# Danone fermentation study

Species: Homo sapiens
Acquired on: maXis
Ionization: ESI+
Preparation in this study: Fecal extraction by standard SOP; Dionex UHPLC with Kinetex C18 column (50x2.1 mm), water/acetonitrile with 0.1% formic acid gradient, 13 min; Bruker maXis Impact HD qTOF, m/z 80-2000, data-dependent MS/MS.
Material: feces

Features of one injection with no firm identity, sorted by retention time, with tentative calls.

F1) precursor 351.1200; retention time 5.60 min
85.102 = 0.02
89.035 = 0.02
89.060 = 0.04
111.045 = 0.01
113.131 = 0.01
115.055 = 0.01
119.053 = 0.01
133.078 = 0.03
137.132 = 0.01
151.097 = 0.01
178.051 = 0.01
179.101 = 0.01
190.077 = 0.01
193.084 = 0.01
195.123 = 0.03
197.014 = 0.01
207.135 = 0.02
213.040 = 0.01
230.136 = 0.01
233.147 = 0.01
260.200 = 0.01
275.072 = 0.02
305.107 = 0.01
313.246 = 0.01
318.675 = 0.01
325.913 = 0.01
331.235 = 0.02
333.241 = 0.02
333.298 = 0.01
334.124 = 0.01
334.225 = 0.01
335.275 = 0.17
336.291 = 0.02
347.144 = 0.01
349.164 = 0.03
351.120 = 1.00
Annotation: Composition C19H20NaO5+; not identified further. Another ion of the same compound would help confirm this.

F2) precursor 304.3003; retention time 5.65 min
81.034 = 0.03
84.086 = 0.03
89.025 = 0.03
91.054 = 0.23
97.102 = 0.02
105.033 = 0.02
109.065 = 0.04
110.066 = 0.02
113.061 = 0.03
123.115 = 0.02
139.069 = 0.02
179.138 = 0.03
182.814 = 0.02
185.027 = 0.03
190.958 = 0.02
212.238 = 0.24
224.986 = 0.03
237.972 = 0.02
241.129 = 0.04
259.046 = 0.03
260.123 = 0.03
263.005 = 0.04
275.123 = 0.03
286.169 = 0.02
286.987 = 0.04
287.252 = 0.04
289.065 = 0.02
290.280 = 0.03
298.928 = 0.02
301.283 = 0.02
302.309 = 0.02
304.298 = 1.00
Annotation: [M]+ of C21H38N; a weak lead is Benzododecinium, CCCCCCCCCCCC[N+](C)(C)Cc1ccccc1 or something close to it.

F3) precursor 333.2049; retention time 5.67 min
105.033 = 0.05 "C7H5O+"
109.102 = 0.04 "C8H13+"
120.964 = 0.03
126.100 = 0.04
136.057 = 0.06
145.103 = 0.05
148.993 = 0.05
149.059 = 1.00 "C9H9O2+"
150.066 = 0.19
151.062 = 0.03
170.108 = 0.03
173.109 = 0.04
175.094 = 0.04
178.169 = 0.02
181.111 = 0.03
191.182 = 0.04
197.016 = 0.06
201.132 = 0.03
219.132 = 0.03
227.123 = 0.04
233.227 = 0.04 "C17H29+ (loss of C3O4)"
240.241 = 0.04
259.066 = 0.04
263.118 = 0.04
269.059 = 0.03
271.130 = 0.05
279.075 = 0.02
292.081 = 0.05
303.103 = 0.03
308.041 = 0.04
310.897 = 0.03
317.132 = 0.03
325.085 = 0.04
331.182 = 0.06
331.226 = 0.04
333.203 = 0.29 "C20H29O4+ precursor"
Annotation: Ion formula probably C20H29O4+. A better scan would help confirm this. Confidence 0.80.

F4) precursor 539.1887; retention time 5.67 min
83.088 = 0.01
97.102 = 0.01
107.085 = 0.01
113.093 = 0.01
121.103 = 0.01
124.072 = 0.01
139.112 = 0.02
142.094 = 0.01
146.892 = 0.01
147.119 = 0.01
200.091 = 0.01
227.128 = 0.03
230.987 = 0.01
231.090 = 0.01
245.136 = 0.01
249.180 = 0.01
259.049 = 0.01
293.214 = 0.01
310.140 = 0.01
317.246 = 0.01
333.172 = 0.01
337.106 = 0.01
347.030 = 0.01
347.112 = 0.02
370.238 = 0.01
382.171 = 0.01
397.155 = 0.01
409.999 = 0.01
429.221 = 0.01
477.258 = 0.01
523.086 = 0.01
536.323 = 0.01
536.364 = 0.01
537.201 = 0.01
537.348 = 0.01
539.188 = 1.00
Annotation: Ion formula probably C27H32NaO10+. Another ion of the same compound would help confirm this.

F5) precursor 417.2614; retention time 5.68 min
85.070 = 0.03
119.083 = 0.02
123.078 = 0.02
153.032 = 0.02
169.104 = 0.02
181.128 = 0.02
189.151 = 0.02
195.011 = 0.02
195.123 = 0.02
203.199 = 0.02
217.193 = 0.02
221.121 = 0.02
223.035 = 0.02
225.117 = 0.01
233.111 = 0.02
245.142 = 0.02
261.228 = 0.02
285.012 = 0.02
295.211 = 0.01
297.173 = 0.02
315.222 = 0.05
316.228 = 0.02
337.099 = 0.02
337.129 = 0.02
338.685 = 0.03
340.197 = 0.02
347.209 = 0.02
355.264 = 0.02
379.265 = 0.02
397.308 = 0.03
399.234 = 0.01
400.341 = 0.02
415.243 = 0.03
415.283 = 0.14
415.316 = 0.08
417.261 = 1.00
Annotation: Ion formula probably C23H38NaO5+. A better scan would help confirm this.

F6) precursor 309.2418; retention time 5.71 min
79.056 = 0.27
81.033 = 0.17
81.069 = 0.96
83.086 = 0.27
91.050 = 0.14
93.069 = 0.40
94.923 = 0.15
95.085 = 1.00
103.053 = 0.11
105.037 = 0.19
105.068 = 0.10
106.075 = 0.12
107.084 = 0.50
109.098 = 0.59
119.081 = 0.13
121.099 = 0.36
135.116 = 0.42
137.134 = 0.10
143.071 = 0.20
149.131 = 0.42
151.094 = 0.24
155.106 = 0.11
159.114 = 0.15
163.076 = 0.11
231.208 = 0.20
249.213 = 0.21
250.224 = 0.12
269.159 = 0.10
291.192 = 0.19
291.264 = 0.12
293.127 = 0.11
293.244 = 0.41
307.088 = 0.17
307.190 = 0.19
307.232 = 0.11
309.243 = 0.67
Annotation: Composition C19H33O3+; not identified further. A better scan would help confirm this. Much of the strong signal is not assigned to this ion.

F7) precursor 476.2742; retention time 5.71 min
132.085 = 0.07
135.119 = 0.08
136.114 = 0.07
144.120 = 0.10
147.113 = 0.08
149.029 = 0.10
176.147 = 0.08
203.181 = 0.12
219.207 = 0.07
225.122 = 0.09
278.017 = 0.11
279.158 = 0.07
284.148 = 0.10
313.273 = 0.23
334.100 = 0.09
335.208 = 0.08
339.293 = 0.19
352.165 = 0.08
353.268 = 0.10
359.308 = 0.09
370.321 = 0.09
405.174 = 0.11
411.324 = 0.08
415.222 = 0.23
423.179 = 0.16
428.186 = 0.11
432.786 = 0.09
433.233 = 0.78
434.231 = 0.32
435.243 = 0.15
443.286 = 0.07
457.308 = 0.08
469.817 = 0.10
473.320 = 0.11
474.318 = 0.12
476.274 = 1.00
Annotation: Tentatively the lipid LPE 16:0 (C21H44NO7P, [M+Na]+).

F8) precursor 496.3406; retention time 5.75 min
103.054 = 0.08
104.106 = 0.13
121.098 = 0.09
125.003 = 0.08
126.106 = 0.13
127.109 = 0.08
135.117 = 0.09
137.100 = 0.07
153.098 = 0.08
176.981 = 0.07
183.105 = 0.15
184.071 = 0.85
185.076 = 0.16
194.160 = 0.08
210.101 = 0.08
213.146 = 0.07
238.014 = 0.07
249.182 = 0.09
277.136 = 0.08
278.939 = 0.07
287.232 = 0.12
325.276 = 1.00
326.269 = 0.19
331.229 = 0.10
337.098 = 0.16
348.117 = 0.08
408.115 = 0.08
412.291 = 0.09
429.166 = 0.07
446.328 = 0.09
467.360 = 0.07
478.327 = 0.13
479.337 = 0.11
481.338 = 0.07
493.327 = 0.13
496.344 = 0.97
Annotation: Low-mass fragments fit 135.117 C10H15+, 104.106 C5H14NO+, 103.054 C8H7+. No formula scored well. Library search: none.

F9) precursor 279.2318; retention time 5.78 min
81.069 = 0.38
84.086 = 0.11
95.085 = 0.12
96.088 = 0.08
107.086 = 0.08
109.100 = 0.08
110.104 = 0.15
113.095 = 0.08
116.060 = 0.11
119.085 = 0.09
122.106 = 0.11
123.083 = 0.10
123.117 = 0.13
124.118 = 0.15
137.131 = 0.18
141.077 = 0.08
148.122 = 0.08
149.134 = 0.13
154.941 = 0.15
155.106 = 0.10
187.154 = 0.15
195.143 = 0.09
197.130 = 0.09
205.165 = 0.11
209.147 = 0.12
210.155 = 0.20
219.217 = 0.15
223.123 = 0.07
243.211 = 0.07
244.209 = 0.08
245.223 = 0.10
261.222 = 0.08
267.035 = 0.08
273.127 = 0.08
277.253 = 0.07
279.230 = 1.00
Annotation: Composition C18H31O2+; not identified further.

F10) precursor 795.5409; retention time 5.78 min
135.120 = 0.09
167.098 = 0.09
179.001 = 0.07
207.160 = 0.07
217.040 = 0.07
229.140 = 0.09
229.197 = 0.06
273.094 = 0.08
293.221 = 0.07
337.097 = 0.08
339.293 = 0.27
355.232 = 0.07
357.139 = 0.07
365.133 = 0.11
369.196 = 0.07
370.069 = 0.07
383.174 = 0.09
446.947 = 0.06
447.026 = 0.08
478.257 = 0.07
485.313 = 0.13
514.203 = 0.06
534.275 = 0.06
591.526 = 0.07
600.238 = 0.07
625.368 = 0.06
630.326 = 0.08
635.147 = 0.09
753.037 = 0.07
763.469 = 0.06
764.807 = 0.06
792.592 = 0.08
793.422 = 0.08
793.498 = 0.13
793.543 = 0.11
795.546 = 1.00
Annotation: Ion formula probably C39H80NaO14+. Another ion of the same compound would help confirm this.

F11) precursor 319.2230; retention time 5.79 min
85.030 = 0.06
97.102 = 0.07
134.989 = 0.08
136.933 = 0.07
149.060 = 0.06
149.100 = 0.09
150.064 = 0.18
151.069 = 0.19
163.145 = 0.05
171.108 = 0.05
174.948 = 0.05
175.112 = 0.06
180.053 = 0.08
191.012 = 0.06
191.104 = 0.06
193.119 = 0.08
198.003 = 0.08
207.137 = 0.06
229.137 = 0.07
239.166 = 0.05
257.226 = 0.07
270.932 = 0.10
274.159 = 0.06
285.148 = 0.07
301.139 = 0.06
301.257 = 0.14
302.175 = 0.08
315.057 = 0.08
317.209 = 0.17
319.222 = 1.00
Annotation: Ion formula probably C18H32NaO3+. A better scan would help confirm this.

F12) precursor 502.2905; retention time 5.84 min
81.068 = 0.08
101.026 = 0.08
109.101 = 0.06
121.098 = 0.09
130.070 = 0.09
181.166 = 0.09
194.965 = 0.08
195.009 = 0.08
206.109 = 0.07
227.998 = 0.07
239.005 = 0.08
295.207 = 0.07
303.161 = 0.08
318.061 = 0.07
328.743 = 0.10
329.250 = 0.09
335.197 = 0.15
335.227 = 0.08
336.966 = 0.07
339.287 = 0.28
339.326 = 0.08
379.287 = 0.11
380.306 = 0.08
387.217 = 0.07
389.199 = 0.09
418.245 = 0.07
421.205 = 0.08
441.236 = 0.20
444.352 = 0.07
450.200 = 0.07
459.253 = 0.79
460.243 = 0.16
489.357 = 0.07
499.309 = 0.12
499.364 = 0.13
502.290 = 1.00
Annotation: Composition C23H46NNaO7P+; not identified further.

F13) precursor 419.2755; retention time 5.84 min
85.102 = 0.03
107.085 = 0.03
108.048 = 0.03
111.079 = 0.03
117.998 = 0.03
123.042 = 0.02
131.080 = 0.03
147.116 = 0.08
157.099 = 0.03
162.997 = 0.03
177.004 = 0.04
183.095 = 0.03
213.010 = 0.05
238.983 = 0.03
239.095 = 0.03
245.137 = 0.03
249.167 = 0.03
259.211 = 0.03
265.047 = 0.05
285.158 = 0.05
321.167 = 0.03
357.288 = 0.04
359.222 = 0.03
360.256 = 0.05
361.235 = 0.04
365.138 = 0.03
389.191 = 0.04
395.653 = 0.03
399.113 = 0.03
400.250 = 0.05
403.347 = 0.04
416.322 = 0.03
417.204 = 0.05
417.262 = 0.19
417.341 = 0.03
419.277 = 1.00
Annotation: Low-mass fragments fit 147.116 C11H15+, 107.085 C8H11+, 85.102 C6H13+. No formula scored well. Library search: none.

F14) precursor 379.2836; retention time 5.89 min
81.034 = 0.19 "C5H5O+"
81.070 = 0.20 "C6H9+"
82.060 = 0.06
95.051 = 0.07
95.086 = 0.20 "C7H11+"
109.064 = 0.06 "C7H9O+"
113.057 = 0.08
121.101 = 0.09 "C9H13+"
123.115 = 0.15
133.101 = 0.08 "C10H13+"
135.120 = 0.06
137.131 = 0.08
142.034 = 0.07
143.109 = 0.07
145.100 = 0.08 "C11H13+"
149.133 = 0.08 "C11H17+"
163.077 = 0.18
164.083 = 0.06
165.125 = 0.07
169.122 = 0.06 "C10H17O2+"
177.165 = 0.07
189.153 = 0.06
219.209 = 0.07 "C16H27+"
244.082 = 0.08
245.228 = 0.08
262.232 = 0.06
283.246 = 0.19
301.250 = 1.00 "C21H33O+ (loss of C2H6O3)"
302.254 = 0.09
319.263 = 0.14 "C21H35O2+ (loss of C2H4O2)"
341.193 = 0.06
343.236 = 0.06
357.200 = 0.06
377.228 = 0.14
377.754 = 0.06
379.287 = 0.12 "C23H39O4+ precursor"
Annotation: Composition C23H39O4+; not identified further. A better scan would help confirm this. Confidence 0.97.

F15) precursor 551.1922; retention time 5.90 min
83.085 = 0.03
91.055 = 0.02
105.039 = 0.04
125.098 = 0.03
149.059 = 1.00 "C9H9O2+"
150.064 = 0.11
151.068 = 0.03
163.068 = 0.03
179.085 = 0.03
182.088 = 0.03
191.068 = 0.02
193.085 = 0.36 "C11H13O3+"
193.767 = 0.03
194.093 = 0.07
195.909 = 0.02
222.155 = 0.02
223.173 = 0.02
242.283 = 0.03
261.152 = 0.03
284.202 = 0.03
296.058 = 0.02
312.321 = 0.02
313.257 = 0.02
341.103 = 0.06 "C19H17O6+"
342.092 = 0.05
385.124 = 0.03
419.286 = 0.02
426.148 = 0.03
453.192 = 0.02
469.045 = 0.02
537.397 = 0.03
548.299 = 0.02
548.369 = 0.12
549.219 = 0.02
549.328 = 0.03
549.386 = 0.04
Annotation: C30H31O10+; most likely C30H30O10 as [M+H]+. No structure assigned. A better scan would help confirm this. Confidence 0.78.
Structure candidates for C30H30O10 [M+H]+, most likely first: 14% O=C(OCCOCCOC(=O)c1ccccc1C(=O)OCCOCCOC(=O)c1ccccc1)c1ccccc1 (in silico) | 86% something else
